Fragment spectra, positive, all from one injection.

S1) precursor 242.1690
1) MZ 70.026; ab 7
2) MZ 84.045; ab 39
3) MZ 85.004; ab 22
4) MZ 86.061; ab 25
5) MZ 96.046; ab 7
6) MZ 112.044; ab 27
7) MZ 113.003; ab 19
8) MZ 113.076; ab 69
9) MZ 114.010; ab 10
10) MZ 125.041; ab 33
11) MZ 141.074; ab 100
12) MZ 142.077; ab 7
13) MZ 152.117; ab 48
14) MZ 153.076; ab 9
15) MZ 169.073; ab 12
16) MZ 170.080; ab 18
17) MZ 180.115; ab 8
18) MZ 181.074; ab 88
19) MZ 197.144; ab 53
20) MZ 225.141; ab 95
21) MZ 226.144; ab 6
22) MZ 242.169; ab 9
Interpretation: Mass differences fit NH3 to 225.141. Fragments with one fitting formula: 153.076 C5H13O5+. It comes off at 37 s.

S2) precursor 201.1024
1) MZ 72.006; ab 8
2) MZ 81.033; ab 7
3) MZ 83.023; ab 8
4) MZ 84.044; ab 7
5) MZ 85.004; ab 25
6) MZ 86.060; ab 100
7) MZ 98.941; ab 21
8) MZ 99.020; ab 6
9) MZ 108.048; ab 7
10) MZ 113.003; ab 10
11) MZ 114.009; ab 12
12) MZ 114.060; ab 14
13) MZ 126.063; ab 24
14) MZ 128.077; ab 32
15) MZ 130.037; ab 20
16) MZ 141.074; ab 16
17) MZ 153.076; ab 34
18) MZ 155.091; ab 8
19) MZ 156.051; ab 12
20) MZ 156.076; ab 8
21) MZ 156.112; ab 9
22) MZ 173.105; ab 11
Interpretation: Fragments with one fitting formula: 81.033 C5H5O+. It comes off at 38 s.

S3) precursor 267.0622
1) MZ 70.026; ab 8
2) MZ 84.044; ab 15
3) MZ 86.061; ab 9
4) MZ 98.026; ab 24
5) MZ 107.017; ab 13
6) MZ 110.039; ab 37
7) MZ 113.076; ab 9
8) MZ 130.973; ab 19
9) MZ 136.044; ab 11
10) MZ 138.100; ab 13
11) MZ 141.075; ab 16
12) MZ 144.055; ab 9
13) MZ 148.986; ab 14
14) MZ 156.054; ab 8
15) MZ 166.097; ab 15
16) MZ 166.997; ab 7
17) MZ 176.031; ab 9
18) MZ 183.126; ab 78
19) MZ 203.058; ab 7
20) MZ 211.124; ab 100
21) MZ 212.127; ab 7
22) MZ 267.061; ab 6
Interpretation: Fragments with one fitting formula: 166.097 C8H12N3O+, 84.044 C4H6NO+. Commonly read as 84.044 (glutamate or glutamine fragment), though other structures fit. It comes off at 38 s.

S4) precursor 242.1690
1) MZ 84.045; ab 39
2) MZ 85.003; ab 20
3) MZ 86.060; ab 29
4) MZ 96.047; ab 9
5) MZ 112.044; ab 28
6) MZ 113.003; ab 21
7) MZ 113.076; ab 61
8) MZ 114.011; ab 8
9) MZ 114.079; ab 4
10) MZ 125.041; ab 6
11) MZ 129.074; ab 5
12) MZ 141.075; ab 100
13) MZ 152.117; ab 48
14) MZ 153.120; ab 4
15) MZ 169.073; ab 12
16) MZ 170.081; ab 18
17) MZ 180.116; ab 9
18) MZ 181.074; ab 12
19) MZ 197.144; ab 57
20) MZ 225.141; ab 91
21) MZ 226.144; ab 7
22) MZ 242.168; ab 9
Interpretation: Mass differences fit NH3 to 225.141. It comes off at 38 s.

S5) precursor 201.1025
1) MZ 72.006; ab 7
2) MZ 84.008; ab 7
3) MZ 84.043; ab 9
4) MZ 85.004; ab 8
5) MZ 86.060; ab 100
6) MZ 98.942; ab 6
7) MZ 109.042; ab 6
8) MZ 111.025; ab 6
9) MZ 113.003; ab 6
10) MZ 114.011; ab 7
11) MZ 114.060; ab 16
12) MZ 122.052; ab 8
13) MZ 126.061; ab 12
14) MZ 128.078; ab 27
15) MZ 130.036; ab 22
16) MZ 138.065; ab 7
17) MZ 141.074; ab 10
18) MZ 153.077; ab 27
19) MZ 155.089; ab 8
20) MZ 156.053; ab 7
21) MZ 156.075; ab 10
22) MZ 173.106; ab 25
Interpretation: Candidate ion formulas, none certain: C12H13N2O+, score 0.13. It comes off at 40 s.

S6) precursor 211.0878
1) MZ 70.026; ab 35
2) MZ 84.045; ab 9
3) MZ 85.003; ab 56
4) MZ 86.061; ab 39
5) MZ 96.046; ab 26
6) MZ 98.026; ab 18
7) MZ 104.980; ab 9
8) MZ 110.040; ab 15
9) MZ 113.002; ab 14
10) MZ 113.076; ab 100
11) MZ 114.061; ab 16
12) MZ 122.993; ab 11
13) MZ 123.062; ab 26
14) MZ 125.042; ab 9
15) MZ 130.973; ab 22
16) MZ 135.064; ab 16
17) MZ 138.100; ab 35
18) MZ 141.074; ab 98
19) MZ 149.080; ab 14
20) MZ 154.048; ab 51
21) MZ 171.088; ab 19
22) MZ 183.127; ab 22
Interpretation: Fragments with one fitting formula: 86.061 C4H8NO+. It comes off at 41 s.

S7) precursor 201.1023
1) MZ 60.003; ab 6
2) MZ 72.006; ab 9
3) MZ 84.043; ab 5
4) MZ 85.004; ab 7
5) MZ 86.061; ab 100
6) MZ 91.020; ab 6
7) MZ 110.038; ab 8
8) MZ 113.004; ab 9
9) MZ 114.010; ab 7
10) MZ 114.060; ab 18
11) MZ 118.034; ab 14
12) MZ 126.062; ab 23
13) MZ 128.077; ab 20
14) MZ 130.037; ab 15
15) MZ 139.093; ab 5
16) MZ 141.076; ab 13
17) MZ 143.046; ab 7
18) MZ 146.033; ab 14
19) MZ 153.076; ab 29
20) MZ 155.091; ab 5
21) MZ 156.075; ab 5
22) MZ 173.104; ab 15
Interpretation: Candidate ion formulas, none certain: C12H13N2O+, score 0.74. The first would be C12H12N2O as [M+H]+. If C12H13N2O+: main product ions: 86.061 C4H8NO+, 84.043 C4H6NO+. It comes off at 42 s.

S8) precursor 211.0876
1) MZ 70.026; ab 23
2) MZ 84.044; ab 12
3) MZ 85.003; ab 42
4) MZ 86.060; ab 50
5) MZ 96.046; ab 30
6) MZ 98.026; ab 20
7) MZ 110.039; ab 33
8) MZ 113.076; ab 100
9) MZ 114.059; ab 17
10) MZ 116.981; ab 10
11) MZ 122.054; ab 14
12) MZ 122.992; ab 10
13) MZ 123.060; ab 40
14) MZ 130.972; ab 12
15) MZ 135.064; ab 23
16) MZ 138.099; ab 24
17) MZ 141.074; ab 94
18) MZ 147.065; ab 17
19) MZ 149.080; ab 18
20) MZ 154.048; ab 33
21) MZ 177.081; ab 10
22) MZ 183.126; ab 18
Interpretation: Fragments with one fitting formula: 86.060 C4H8NO+. It comes off at 42 s.

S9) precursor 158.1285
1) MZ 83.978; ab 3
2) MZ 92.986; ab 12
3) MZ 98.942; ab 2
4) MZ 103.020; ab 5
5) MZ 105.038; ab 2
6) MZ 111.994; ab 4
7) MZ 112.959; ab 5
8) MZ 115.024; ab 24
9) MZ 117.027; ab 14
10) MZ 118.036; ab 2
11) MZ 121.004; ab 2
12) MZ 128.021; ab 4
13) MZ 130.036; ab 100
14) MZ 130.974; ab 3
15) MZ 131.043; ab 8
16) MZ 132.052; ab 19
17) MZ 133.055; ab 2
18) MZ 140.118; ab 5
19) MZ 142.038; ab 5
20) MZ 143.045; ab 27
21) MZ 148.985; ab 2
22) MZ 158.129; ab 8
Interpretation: Fragments with one fitting formula: 140.118 C7H14N3+. It comes off at 43 s.

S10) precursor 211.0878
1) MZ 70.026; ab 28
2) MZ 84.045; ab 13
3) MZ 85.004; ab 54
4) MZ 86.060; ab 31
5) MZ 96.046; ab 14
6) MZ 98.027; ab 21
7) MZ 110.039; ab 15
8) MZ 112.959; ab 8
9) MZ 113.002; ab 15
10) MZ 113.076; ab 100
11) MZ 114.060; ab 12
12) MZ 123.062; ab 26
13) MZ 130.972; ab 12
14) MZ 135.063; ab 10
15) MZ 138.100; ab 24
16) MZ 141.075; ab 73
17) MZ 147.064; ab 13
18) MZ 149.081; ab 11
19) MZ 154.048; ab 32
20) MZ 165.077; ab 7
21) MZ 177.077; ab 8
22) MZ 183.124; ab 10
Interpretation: Fragments with one fitting formula: 86.060 C4H8NO+. It comes off at 43 s.

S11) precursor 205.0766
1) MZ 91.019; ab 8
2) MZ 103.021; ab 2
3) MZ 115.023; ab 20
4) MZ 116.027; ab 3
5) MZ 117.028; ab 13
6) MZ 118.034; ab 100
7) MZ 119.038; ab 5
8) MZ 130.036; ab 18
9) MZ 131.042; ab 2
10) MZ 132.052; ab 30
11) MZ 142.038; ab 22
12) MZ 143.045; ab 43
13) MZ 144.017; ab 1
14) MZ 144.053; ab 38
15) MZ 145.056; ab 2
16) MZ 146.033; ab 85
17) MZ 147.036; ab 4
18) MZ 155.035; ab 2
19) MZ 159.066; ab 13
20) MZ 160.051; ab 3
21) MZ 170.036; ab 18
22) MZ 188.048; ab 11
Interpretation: Unassigned. It comes off at 45 s.

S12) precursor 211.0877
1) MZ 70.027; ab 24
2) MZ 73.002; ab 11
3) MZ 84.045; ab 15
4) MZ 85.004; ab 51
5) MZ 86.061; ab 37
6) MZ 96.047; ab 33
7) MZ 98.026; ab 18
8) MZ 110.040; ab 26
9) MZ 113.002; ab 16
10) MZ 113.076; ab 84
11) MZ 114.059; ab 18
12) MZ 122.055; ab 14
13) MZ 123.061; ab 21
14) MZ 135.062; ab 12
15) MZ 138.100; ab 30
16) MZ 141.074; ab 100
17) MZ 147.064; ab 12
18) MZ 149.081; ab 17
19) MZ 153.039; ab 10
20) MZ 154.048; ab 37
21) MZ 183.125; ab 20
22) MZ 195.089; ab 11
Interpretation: Fragments with one fitting formula: 149.081 C6H13O4+, 86.061 C4H8NO+. It comes off at 46 s.

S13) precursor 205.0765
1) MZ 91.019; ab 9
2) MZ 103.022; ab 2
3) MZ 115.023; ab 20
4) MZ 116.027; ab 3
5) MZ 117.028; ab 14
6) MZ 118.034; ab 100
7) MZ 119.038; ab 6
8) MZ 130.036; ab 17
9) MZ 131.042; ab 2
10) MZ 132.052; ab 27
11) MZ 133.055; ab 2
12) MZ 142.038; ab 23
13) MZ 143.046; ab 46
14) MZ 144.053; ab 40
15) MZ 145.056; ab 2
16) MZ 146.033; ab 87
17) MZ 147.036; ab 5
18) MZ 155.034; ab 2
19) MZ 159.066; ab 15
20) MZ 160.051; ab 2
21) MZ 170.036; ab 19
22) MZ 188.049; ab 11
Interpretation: Mass differences fit NH3 to 188.049. It comes off at 47 s.

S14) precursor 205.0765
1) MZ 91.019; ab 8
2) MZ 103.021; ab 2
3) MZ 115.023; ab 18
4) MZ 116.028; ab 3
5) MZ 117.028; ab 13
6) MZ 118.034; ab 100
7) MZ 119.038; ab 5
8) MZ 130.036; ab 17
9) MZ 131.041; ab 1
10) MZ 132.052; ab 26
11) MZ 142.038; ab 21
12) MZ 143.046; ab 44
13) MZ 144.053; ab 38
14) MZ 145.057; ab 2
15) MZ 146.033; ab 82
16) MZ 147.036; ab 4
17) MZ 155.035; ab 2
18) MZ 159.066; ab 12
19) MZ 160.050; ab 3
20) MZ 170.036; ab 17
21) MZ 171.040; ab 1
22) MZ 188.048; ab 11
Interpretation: No annotation. It comes off at 48 s.

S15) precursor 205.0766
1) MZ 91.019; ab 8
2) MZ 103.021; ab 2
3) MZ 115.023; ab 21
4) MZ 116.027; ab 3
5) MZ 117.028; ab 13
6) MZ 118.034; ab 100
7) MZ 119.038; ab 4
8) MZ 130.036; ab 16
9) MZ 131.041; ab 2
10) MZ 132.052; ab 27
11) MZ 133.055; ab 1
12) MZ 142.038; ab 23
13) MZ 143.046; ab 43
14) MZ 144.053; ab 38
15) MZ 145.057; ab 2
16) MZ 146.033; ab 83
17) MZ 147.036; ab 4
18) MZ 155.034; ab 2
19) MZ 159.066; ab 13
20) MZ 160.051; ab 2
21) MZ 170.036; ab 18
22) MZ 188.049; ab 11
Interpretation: Mass differences fit NH3 to 188.049. It comes off at 50 s.

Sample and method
Species named by the depositors: Skin microbe isolates
MS platform: impact HD
This injection: medium: TSB; material: culture extract of skin isolate; setting: human skin isolate; extract: SPE HLB, 100% MeOH elution
Dataset: Human Skin Microbiome Isolates
